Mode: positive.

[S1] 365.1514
67.0549:347[C5H7+] 69.0343:296[C4H5O+] 79.0548:245[C6H7+] 81.0341:999[C5H5O+] 91.0547:376[C7H7+] 93.0704:274[C7H9+] 95.0497:293[C6H7O+] 105.0703:515[C8H9+] 107.0857:311[C8H11+] 119.0855:491[C9H11+] 129.0697:220[C10H9+] 131.0857:231[C10H11+] 133.1012:226[C10H13+] 143.0855:323[C11H11+] 145.1013:391[C11H13+] 147.1168:276[C11H15+] 157.1010:267[C12H13+] 159.1167:458[C12H15+] 163.1118:342[C11H15O+] 183.1169:313[C14H15+] 255.1382:225[C17H19O2+] 273.1470:247
Best ion formula, uncertain: C19H26O5P+. CE 27.5.

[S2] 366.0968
121.0651:125[C8H9O+] 177.0698:125[C14H9+] 189.0699:221[C15H9+] 205.0647:400[C15H9O+] 220.0238:101[C10H6NO5+] 233.0597:261[C16H9O2+] 251.0701:59[C16H11O3+] 261.0546:398[C17H9O3+] 262.0325:63 262.0623:141[C17H10O3+•] 277.0864:80[C18H13O3+] 279.0651:271[C17H11O4+] 289.0494:326 307.0599:999[C18H11O5+] 308.0621:56 317.0446:98 321.0756:400[C19H13O5+] 334.0705:72[C19H12NO5+] 335.0531:54 338.1010:63 349.0706:581[C20H13O6+] 366.0952:196[precursor]
Best ion formula, uncertain: C20H16NO6+. CE 27.5.

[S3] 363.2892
55.0550:43[C4H7+] 57.0707:115[C4H9+] 67.0549:35 69.0706:36 71.0863:66[C5H11+] 73.0291:44[C3H5O2+] 79.0548:37 81.0705:85[C6H9+] 85.0654:47[C5H9O+] 89.0602:124 93.0703:35 95.0860:121[C7H11+] 105.0702:37 107.0861:49[C8H11+] 109.0651:185[C7H9O+] 119.0858:47[C9H11+] 123.0805:302[C8H11O+] 179.1429:952[C12H19O+] 180.1464:38 193.1586:41[C13H21O+] 331.2629:34 363.2892:999[precursor]
Tentatively methyl 11-(3,4-dimethyl-5-pentylfuran-2-yl)undec-10-enoate, CCCCCc1oc(C=CCCCCCCCCC(=O)OC)c(C)c1C or a related isomer (C23H38O3, [M+H]+). Likely class: Fatty Acyls. CE 27.5.
Ranked candidates for C23H38O3 [M+H]+: methyl 11-(3,4-dimethyl-5-pentylfuran-2-yl)undec-10-enoate, CCCCCc1oc(C=CCCCCCCCCC(=O)OC)c(C)c1C: 0.56 | something else: 0.44

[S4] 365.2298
67.0549:5[C5H7+] 119.0860:6[C9H11+] 195.0991:19[C9H16NaO3+] 231.1075:5 365.2295:999[precursor]
Best ion formula, uncertain: C19H34NaO5+. CE 27.5.

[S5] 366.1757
53.0393:55[C4H5+] 55.0550:43[C4H7+] 57.0344:98[C3H5O+] 69.0342:561[C4H5O+] 71.0499:104[C4H7O+] 81.0340:318[C5H5O+] 83.0132:36 85.0290:544[C4H5O2+] 86.0970:44 87.0082:352[C3H3O3+] 97.0288:780[C5H5O2+] 99.0443:298[C5H7O2+] 105.0186:251[C3H5O4+] 109.0287:102[C6H5O2+] 120.0812:37 123.0804:52[C8H11O+] 127.0390:999[C6H7O3+] 145.0494:610[C6H9O4+] 231.0496:516 247.0597:86 249.0601:157[C9H13O8+] 265.0702:68
Tentatively CCC=CCCOC1OC(COC(=O)CC(=O)O)C(O)C(O)C1O or a related isomer (C15H24O9, [M+NH4]+). CE 27.5.
Ranked candidates for C15H24O9 [M+NH4]+: CCC=CCCOC1OC(COC(=O)CC(=O)O)C(O)C(O)C1O: 0.43 | something else: 0.57

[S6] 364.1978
81.0342:39 136.0618:999[C5H6N5+] 211.1327:24 302.1745:51 364.1977:275[precursor]
Best ion formula, uncertain: C17H26N5O4+. CE 27.5.

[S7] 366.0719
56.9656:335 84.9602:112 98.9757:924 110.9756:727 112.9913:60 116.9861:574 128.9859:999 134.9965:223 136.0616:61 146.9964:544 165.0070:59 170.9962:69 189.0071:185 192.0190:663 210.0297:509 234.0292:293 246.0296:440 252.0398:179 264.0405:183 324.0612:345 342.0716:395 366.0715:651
Mass differences fit C2H2O to 324.0612, C5H8O4 to 234.0292. Small ions: 136.0616 C5H6N5+. No confident formula. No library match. CE 27.5.

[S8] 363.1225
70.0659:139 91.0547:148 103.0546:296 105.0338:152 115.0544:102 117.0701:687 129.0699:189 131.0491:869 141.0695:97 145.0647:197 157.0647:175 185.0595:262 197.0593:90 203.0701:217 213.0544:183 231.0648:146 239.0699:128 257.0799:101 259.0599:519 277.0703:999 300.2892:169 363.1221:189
Small ions: 141.0695 C11H9+, 129.0699 C10H9+, 117.0701 C9H9+, 115.0544 C9H7+, 103.0546 C8H7+, 91.0547 C7H7+. No confident formula. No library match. CE 27.5.

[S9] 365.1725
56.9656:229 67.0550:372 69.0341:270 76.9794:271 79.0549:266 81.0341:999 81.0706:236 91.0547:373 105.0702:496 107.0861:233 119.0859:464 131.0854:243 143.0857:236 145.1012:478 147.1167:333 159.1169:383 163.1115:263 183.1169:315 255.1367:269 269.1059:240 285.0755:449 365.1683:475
Candidate ion formulas, none certain: C16H30O7P+ (76% of fragment height). Top candidate: [M+H]+ of C16H29O7P. Assuming C16H30O7P+: main product ions: 255.1367 C10H24O5P+, 183.1169 C14H15+, 163.1115 C11H15O+, 159.1169 C12H15+, 147.1167 C11H15+, 145.1012 C11H13+, 143.0857 C11H11+, 131.0854 C10H11+, 119.0859 C9H11+, 107.0861 C8H11+, 105.0702 C8H9+, 91.0547 C7H7+, 81.0706 C6H9+, 81.0341 C5H5O+, 79.0549 C6H7+, 69.0341 C4H5O+, 67.0550 C5H7+. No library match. CE 27.5.

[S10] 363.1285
56.9656:61 65.0394:53[C5H5+] 81.0342:195[C5H5O+] 85.0291:96[C4H5O2+] 98.9758:283 116.9861:111 128.9862:36 134.9963:51 137.0600:92[C8H9O2+] 138.0631:73 153.0546:38 158.9969:45 167.0705:33 171.0651:58[C8H11O4+] 177.0070:46 181.0494:999[C9H9O4+] 182.0530:34 191.0591:33 219.0175:50 237.0286:92 261.0647:40 335.1017:68
Likely formula C15H22O10 ([M+H]+, ion C15H23O10+). CE 27.5.

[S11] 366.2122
53.0394:115[C4H5+] 57.0344:72[C3H5O+] 61.0293:81[C2H5O2+] 69.0343:471[C4H5O+] 71.0863:301[C5H11+] 81.0342:493[C5H5O+] 81.0706:63[C6H9+] 85.0290:721[C4H5O2+] 97.0288:258[C5H5O2+] 99.0445:139[C5H7O2+] 99.0809:439[C6H11O+] 109.0287:608[C6H5O2+] 127.0391:669[C6H7O3+] 127.1119:354[C8H15O+] 145.0497:215[C6H9O4+] 145.1223:999[C8H17O2+] 149.0233:63[C8H5O3+] 169.0497:94[C8H9O4+] 187.0602:470[C8H11O5+] 205.0706:500[C8H13O6+] 287.0550:96 361.0231:88
Best ion formula, uncertain: C16H32NO8+. CE 27.5.

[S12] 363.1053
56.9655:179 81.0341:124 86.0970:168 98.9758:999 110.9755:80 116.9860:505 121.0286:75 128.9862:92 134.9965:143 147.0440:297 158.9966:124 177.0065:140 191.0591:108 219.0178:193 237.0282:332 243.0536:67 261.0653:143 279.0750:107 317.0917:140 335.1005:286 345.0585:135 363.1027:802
Small ions: 86.0970 C5H12N+, 81.0341 C5H5O+. No confident formula. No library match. CE 27.5.

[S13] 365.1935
69.0900:18 111.0421:17 127.0156:578 149.0234:13 193.0491:20 200.2010:14 202.9871:20 235.0135:16 277.1411:171[C14H22NaO4+] 365.1934:999[precursor]
Best ion formula, uncertain: C18H30NaO6+. CE 27.5.

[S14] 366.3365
55.0551:293[C4H7+] 67.0550:822[C5H7+] 69.0706:403[C5H9+] 79.0549:181[C6H7+] 81.0705:755[C6H9+] 83.0861:143[C6H11+] 91.0548:105[C7H7+] 93.0704:182[C7H9+] 95.0860:590[C7H11+] 105.0701:99[C8H9+] 107.0859:123[C8H11+] 109.1015:228[C8H13+] 119.0858:98[C9H11+] 121.1013:95[C9H13+] 123.1168:74[C9H15+] 133.1013:74[C10H13+] 145.1010:120[C11H13+] 159.1170:91[C12H15+] 201.1637:95[C15H21+] 307.2630:999[C20H35O2+] 349.2740:114 366.3365:941[precursor]
A weak lead: FA 18:2 ester of choline, C23H44NO2, [M]+. CE 27.5.

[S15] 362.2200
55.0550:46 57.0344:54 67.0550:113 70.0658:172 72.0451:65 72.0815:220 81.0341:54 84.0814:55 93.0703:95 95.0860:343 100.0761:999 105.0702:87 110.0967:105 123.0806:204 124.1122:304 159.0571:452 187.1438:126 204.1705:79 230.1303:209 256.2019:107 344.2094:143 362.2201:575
Mass differences fit H2O to 344.2094. Small ions: 124.1122 C8H14N+, 123.0806 C8H11O+, 110.0967 C7H12N+, 105.0702 C8H9+, 100.0761 C5H10NO+, 95.0860 C7H11+, 93.0703 C7H9+, 84.0814 C5H10N+, 81.0341 C5H5O+, 72.0451 C3H6NO+. Candidate ion formulas, none certain: C17H33ClN3O3+ (82% of fragment height). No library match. CE 27.5.

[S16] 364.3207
55.0551:263[C4H7+] 60.0816:39[C3H10N+] 67.0550:612[C5H7+] 69.0706:230[C5H9+] 79.0549:398[C6H7+] 81.0705:487[C6H9+] 83.0861:67[C6H11+] 91.0547:174[C7H7+] 93.0704:416[C7H9+] 95.0496:50[C6H7O+] 95.0860:332[C7H11+] 105.0702:86[C8H9+] 107.0858:238[C8H11+] 109.1015:121[C8H13+] 119.0857:58[C9H11+] 121.1013:122[C9H13+] 133.1011:38[C10H13+] 135.1168:55[C10H15+] 149.1322:43[C11H17+] 305.2472:822[C20H33O2+] 306.2503:60 364.3206:999[precursor]
Likely formula C23H42NO2 ([M]+, ion C23H42NO2+). CE 27.5.

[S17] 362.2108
55.0551:44[C4H7+] 56.0503:24 69.0707:71[C5H9+] 70.0659:51[C4H8N+] 72.0815:475[C4H10N+] 86.0970:999[C5H12N+] 87.1004:24 104.0531:35 116.0709:84[C5H10NO2+] 120.0810:114[C8H10N+] 133.0318:23 150.0584:80[C5H12NO2S+] 185.1649:459[C10H21N2O+] 213.1597:201[C11H21N2O2+] 219.1492:48[C13H19N2O+] 249.1271:69[C10H21N2O3S+] 255.0652:48 265.0495:25 283.0599:44 344.0765:29
Likely formula C16H31N3O4S ([M+H]+, ion C16H32N3O4S+). CE 27.5.
Ranked candidates for C16H31N3O4S [M+H]+: Ile-Val-Met, CCC(C)C(N)C(=O)NC(C(=O)NC(CCSC)C(=O)O)C(C)C: 0.19 | Leu-Val-Met, CSCCC(NC(=O)C(NC(=O)C(N)CC(C)C)C(C)C)C(=O)O: 0.05 | Val-Ile-Met, CCC(C)C(NC(=O)C(N)C(C)C)C(=O)NC(CCSC)C(=O)O: 0.04 | something else: 0.72

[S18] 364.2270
67.0550:23 79.0549:40[C6H7+] 81.0704:20 91.0548:24 93.0704:21 103.0545:28 105.0702:999[C8H9+] 106.0734:25 121.0650:21 147.0804:67[C10H11O+] 149.0961:59[C10H13O+] 165.0910:107[C10H13O2+] 305.2477:20
Likely formula C24H26O2 ([M+NH4]+, ion C24H30NO2+). CE 27.5.

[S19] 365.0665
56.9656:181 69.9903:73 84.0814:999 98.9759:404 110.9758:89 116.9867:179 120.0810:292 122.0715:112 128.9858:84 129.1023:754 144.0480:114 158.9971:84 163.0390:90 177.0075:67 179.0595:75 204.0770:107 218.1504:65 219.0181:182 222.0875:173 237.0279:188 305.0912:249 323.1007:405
Small ions: 129.1023 C6H13N2O+, 122.0715 C6H8N3+, 120.0810 C8H10N+, 84.0814 C5H10N+. No confident formula. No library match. CE 27.5.

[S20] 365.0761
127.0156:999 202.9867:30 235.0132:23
Candidate ion formulas, none certain: C15H19NaO7P+ (100% of fragment height); C10H23O10P2+ (100% of fragment height). Top candidate: [M+Na]+ of C15H19O7P. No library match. CE 27.5.

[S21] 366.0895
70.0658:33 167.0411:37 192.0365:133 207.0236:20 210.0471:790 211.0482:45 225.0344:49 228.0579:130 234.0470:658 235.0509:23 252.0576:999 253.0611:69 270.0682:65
Mass differences fit C5H8O4 to 234.0470. No confident formula. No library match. CE 27.5.

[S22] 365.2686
55.0551:28[C4H7+] 57.0707:276[C4H9+] 67.0550:55[C5H7+] 69.0706:37[C5H9+] 79.0548:29[C6H7+] 81.0706:50[C6H9+] 85.0654:176[C5H9O+] 93.0704:40[C7H9+] 95.0860:45[C7H11+] 107.0860:46[C8H11+] 109.0652:66[C7H9O+] 123.0807:64[C8H11O+] 135.0805:62[C9H11O+] 151.0756:37[C9H11O2+] 152.0833:33 165.0911:96[C10H13O2+] 263.2005:159[C17H27O2+] 305.2493:28 319.2639:43[C21H35O2+] 347.2580:575[C22H35O3+] 348.2607:39 365.2686:999[precursor]
Likely formula C22H36O4 ([M+H]+, ion C22H37O4+). CE 27.5.

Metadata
Study organism: Scutellaria barbata
MS platform: Q Exactive
Dataset: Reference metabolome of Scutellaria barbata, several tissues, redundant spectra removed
